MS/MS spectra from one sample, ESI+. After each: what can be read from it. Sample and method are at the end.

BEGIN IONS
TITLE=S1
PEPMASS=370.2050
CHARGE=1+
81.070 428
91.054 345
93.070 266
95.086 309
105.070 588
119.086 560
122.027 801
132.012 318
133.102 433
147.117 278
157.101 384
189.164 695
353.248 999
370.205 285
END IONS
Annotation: Main product ions: 189.164 C14H21+, 133.102 C10H13+, 122.027 C3H8NO2S+, 119.086 C9H11+, 105.070 C8H9+, 81.070 C6H9+. Likely formula C19H31NO4S ([M+H]+, ion C19H32NO4S+). Estimated probability 0.87. It comes off at 252 s.

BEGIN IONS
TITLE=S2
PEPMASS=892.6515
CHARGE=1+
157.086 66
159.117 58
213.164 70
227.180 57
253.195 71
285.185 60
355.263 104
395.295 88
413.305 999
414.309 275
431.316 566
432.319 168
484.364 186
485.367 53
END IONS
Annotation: Fragments with one fitting formula: 159.117 C12H15+, 157.086 C8H13O3+. It comes off at 259 s.

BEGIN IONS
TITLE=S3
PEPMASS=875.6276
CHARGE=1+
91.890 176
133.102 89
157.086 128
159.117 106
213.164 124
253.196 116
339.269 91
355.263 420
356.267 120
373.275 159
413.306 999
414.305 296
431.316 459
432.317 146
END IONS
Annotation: Fragments with one fitting formula: 159.117 C12H15+, 157.086 C8H13O3+, 133.102 C10H13+. It comes off at 260 s.

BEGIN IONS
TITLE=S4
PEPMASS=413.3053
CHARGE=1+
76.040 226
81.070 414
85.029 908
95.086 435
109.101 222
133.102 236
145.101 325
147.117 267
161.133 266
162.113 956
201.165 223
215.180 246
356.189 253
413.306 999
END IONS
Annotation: Best ion formula, uncertain: C27H41O3+. Estimated probability 0.87. It comes off at 260 s.
Possible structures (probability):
- Calcipotriol, C=C1C(=CC=C2CCCC3(C)C2CCC3C(C)C=CC(O)C2CC2)CC(O)CC1O as [M+H]+ 0.06
- CC(CCCC(C)(O)C(=O)O)C1CCC2C3C(O)C=C4CC(O)CCC4(C)C3CCC12C as [M+H-2H2O]+ 0.06
- CC(C=CCC(C)C1CCC2C3C(O)CC4CC(O)CCC4(C)C3CC(O)C12C)C(=O)O as [M+H-2H2O]+ 0.04
- none of these 0.84

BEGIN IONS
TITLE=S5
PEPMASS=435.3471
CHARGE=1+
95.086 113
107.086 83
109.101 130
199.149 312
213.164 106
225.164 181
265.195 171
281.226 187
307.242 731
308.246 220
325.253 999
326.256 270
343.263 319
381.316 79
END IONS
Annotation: Fragment formulas: 225.164 C17H21+, 199.149 C15H19+. Best ion formula, uncertain: C27H47O4+. Some main peaks are unassigned, so the spectrum may be mixed. It comes off at 264 s.

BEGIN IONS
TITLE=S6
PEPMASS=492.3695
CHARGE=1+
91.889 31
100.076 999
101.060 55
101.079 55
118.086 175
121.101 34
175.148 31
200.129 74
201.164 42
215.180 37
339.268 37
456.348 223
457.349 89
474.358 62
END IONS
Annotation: Losses from the precursor: 2 H2O to 456.348. Fragments: 474.358 C29H48NO4+, 456.348 C29H46NO3+, 200.129 C10H18NO3+, 118.086 C5H12NO2+, 101.060 C5H9O2+, 100.076 C5H10NO+. Likely Val-DCA, CC(C)C(NC(=O)CCC(C)C1CCC2C3CCC4CC(O)CCC4(C)C3CC(O)C12C)C(=O)O or a close isomer (C29H49NO5, [M+H]+). Estimated probability 0.70. It comes off at 270 s.

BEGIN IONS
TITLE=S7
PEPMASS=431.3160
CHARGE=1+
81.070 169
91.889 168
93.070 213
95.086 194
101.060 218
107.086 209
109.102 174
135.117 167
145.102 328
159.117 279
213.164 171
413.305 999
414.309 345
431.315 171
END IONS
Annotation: Losses from the precursor: H2O to 413.305. Fragment formulas: 413.305 C27H41O3+, 159.117 C12H15+, 145.102 C11H13+. Likely formula C27H46O6 ([M+H-2H2O]+, ion C27H43O4+). Class: Steroids and steroid derivatives. Estimated probability 0.71. It comes off at 270 s.
Possible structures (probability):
- CC(CCCC(C)(O)C(=O)O)C1CCC2C3C(O)CC4CC(O)CCC4(C)C3CC(O)C12C as [M+H-2H2O]+ 0.12
- CC(=CCCC(C)C1CCC2C3C(O)CC4CC(O)CCC4(C)C3CC(O)C12C)C(=O)O as [M+H-H2O]+ 0.04
- CC(CCC(O)C(C)C(=O)O)C1CCC2C3C(O)CC4CC(O)CCC4(C)C3CC(O)C12C as [M+H-2H2O]+ 0.03
- none of these 0.81

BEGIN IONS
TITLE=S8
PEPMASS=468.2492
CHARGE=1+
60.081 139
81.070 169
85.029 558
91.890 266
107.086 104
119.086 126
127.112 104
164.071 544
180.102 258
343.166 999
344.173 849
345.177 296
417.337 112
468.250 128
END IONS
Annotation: Fragments with one fitting formula: 127.112 C8H15O+, 119.086 C9H11+, 107.086 C8H11+, 85.029 C4H5O2+, 81.070 C6H9+, 60.081 C3H10N+. It comes off at 270 s.

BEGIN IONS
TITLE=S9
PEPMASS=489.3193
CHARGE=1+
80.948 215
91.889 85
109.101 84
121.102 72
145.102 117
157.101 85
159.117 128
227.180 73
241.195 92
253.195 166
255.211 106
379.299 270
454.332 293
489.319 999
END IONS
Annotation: Likely formula C27H46O6 ([M+Na]+, ion C27H46NaO6+). Class: Steroids and steroid derivatives. Another ion of the same compound would help confirm this. Estimated probability 0.91. It comes off at 273 s.

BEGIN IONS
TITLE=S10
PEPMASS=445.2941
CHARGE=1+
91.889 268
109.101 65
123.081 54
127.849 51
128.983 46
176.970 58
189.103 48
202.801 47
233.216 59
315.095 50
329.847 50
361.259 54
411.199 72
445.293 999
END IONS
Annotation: Fragments with one fitting formula: 123.081 C8H11O+, 109.101 C8H13+. It comes off at 293 s.

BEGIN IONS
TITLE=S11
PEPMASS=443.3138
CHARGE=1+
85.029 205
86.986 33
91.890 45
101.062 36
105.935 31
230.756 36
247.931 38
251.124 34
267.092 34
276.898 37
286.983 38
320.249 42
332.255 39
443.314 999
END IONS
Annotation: Best ion formula, uncertain: C26H44NaO4+. Another ion of the same compound would help confirm this. It comes off at 300 s.

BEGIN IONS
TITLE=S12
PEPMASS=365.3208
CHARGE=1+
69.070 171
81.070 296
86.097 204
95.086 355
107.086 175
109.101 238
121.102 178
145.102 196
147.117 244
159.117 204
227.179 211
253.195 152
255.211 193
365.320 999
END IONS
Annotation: Fragments with one fitting formula: 159.117 C12H15+, 147.117 C11H15+, 145.102 C11H13+, 121.102 C9H13+, 109.101 C8H13+, 95.086 C7H11+, 86.097 C5H12N+, 81.070 C6H9+. It comes off at 301 s.

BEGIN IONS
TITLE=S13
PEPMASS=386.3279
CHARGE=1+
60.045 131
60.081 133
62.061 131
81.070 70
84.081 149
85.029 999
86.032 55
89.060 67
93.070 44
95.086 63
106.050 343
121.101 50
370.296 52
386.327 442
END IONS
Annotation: Best ion formula, uncertain: C22H44NO4+. This scan alone may not settle the call. Estimated probability 0.80. It comes off at 303 s.

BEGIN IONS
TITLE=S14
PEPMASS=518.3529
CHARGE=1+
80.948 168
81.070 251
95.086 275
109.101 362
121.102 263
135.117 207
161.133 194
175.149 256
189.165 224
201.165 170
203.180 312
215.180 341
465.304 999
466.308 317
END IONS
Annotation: Assigned ions: 465.304 C27H45O4S+, 109.101 C8H13+. Best ion formula, uncertain: C27H52NO6S+. Class: Steroids and steroid derivatives. Estimated probability 0.69. It comes off at 309 s.
Possible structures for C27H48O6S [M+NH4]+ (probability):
- CC(CCCC(C)C1CCC2C3C(O)CC4CC(O)CCC4(C)C3CCC12C)COS(=O)(=O)O (in silico) 0.11
- none of these 0.89

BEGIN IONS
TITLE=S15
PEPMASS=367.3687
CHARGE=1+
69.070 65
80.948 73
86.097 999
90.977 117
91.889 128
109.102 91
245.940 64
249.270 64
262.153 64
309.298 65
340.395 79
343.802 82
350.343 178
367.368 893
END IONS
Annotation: Losses from the precursor: NH3 to 350.343. Peaks explained: 350.343 C23H44NO+, 109.102 C8H13+, 86.097 C5H12N+, 69.070 C5H9+. Tentatively the lipid FA 18:1 amide of cadaverine (C23H46N2O, [M+H]+). Estimated probability 0.57. It comes off at 311 s.

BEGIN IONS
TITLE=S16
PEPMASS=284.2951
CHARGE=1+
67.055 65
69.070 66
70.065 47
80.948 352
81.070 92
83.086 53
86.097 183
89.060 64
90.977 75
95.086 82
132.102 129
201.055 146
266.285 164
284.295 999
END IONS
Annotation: Losses from the precursor: H2O to 266.285. Assigned ions: 266.285 C18H36N+, 86.097 C5H12N+. Composition C18H38NO+; not identified further. Estimated probability 0.97. It comes off at 313 s.
Possible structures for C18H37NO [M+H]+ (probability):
- 18-aminooctadec-9-en-7-ol, CCCCCCC(O)CC=CCCCCCCCCN 0.10
- 1-deoxy-3-dehydrosphinganine, CCCCCCCCCCCCCCCC(=O)C(C)N 0.03
- none of these 0.87

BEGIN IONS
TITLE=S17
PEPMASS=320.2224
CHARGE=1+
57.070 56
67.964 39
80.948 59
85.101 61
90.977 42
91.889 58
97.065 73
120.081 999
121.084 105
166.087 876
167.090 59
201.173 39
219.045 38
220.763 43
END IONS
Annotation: Peaks explained: 166.087 C9H12NO2+, 120.081 C8H10N+, 97.065 C6H9O+, 85.101 C6H13+. [M+H]+ of C19H29NO3, probably Phe-C10:0, CCCCCCCCCC(=O)NC(Cc1ccccc1)C(=O)O. Class: Carboxylic acids and derivatives. Estimated probability 0.76. It comes off at 314 s.
Possible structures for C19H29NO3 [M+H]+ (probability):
- Phe-C10:0, CCCCCCCCCC(=O)NC(Cc1ccccc1)C(=O)O 0.76
- none of these 0.24

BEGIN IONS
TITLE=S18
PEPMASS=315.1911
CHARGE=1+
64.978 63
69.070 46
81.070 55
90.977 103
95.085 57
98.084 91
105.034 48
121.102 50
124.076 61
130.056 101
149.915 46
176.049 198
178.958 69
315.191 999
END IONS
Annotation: Fragments with one fitting formula: 124.076 C7H10NO+, 121.102 C9H13+, 95.085 C7H11+, 81.070 C6H9+, 69.070 C5H9+. It comes off at 330 s.

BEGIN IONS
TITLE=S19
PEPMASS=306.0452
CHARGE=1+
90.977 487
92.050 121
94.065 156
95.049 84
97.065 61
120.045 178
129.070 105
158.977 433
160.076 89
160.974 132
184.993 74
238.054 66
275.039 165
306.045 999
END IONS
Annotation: Likely formula C16H13Cl2NO ([M+H]+, ion C16H14Cl2NO+). This scan alone may not settle the call. Estimated probability 0.86. It comes off at 333 s.

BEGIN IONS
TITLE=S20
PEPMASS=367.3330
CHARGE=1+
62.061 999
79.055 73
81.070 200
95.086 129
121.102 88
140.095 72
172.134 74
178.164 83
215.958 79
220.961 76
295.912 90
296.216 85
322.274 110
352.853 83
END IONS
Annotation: Best ion formula, uncertain: C22H43N2O2+. This scan alone may not settle the call. Estimated probability 0.86. It comes off at 334 s.

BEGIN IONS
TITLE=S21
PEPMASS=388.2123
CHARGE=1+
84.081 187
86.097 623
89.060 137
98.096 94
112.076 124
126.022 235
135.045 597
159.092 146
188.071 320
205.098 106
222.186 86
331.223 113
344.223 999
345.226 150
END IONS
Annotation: Losses from the precursor: CO2 to 344.223. Fragments: 344.223 C21H30NO3+, 86.097 C5H12N+. Likely formula C22H29NO5 ([M+H]+, ion C22H30NO5+). Class: Benzodioxoles. Estimated probability 0.88. It comes off at 339 s.

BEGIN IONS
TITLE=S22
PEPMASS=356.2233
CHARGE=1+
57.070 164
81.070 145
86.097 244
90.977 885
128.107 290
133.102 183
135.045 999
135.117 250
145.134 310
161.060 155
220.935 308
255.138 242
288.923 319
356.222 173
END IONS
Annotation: Composition C22H30NO3+; not identified further. Class: Benzodioxoles. This scan alone may not settle the call. Estimated probability 0.91. It comes off at 342 s.

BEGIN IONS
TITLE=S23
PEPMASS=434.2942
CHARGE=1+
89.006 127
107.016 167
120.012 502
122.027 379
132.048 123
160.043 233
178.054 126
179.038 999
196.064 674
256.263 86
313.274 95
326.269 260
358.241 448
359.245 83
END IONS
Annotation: Main product ions: 196.064 C6H14NO4S+, 179.038 C6H11O4S+, 120.012 C3H6NO2S+. [M+H]+ of C22H43NO5S; a weak lead is CCCCCCCCCCCCCCCC(=O)NC(CSCC(O)CO)C(=O)O or something close to it. Class: Carboxylic acids and derivatives. Estimated probability 0.51. It comes off at 344 s.
Possible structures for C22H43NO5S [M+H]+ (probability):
- CCCCCCCCCCCCCCCC(=O)NC(CSCC(O)CO)C(=O)O 0.51
- CCCCCCCCCCCCCCCC(=O)NC(CSC(CO)CO)C(=O)O 0.09
- none of these 0.40

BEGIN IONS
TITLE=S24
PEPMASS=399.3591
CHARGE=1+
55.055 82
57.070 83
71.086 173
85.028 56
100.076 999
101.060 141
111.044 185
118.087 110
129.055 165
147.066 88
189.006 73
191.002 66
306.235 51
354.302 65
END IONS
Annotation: Candidate ion formulas, none certain: C23H47N2O3+, score 0.65. Top candidate: [M+H]+ of C23H46N2O3. Under C23H47N2O3+: peaks explained: 111.044 C6H7O2+, 100.076 C5H10NO+, 71.086 C5H11+. It comes off at 353 s.

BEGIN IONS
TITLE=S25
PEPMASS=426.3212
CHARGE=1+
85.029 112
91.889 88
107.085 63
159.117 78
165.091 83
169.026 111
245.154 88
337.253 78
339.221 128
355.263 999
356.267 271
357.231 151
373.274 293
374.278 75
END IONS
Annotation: Fragment formulas: 373.274 C24H37O3+, 355.263 C24H35O2+, 337.253 C24H33O+, 165.091 C10H13O2+, 159.117 C12H15+, 85.029 C4H5O2+. [M+NH4]+ of C24H40O5; a weak lead is cholic acid, CC(CCC(=O)O)C1CCC2C3C(O)CC4CC(O)CCC4(C)C3CC(O)C12C or something close to it. Class: Steroids and steroid derivatives. Estimated probability 0.70. It comes off at 354 s.
Possible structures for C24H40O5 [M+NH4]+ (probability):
- Muricholic acid, CC(CCC(=O)O)C1CCC2C3C(O)C(O)C4CC(O)CCC4(C)C3CCC12C 0.30
- cholic acid, CC(CCC(=O)O)C1CCC2C3C(O)CC4CC(O)CCC4(C)C3CC(O)C12C 0.10
- 1,3,12-Trihydroxycholan-24-oic acid, CC(CCC(=O)O)C1CCC2C3CCC4CC(O)CC(O)C4(C)C3CC(O)C12C 0.04
- 1beta,3alpha,7alpha-Trihydroxy-5beta-cholan-24-oic Acid, CC(CCC(=O)O)C1CCC2C3C(O)CC4CC(O)CC(O)C4(C)C3CCC12C 0.03
- avicholic acid, CC(CCC(=O)O)C1C(O)CC2C3C(O)CC4CC(O)CCC4(C)C3CCC21C 0.03
- none of these 0.50

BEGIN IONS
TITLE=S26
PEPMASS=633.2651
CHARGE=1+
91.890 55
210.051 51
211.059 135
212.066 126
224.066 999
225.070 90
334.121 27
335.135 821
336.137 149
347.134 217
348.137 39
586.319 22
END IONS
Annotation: No annotation. It comes off at 356 s.

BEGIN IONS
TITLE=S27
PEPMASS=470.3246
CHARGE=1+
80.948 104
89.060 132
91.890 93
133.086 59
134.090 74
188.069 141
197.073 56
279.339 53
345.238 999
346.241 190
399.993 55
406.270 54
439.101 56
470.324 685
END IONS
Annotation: Composition C27H45NNaO4+; not identified further. This scan alone may not settle the call. It comes off at 360 s.

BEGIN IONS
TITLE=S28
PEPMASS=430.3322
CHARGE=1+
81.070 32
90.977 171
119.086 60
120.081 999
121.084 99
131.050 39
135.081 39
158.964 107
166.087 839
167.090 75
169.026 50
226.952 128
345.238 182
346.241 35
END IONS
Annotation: Main product ions: 166.087 C9H12NO2+, 120.081 C8H10N+, 119.086 C9H11+. Tentatively the lipid FA 18:1 amide of phenylalanine (C27H43NO3, [M+H]+). Estimated probability 0.52. It comes off at 360 s.

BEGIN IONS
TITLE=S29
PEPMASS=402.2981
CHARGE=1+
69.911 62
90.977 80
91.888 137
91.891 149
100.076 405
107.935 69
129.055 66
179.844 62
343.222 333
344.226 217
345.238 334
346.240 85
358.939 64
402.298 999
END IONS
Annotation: Composition C23H41NNaO3+; not identified further. Another ion of the same compound would help confirm this. It comes off at 366 s.

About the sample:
Sample origin: Homo sapiens
Mass spectrometer: Q Exactive
Preparation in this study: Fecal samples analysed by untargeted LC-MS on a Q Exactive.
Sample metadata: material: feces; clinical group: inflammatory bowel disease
Study: IBD Stool Samples Metabolomics
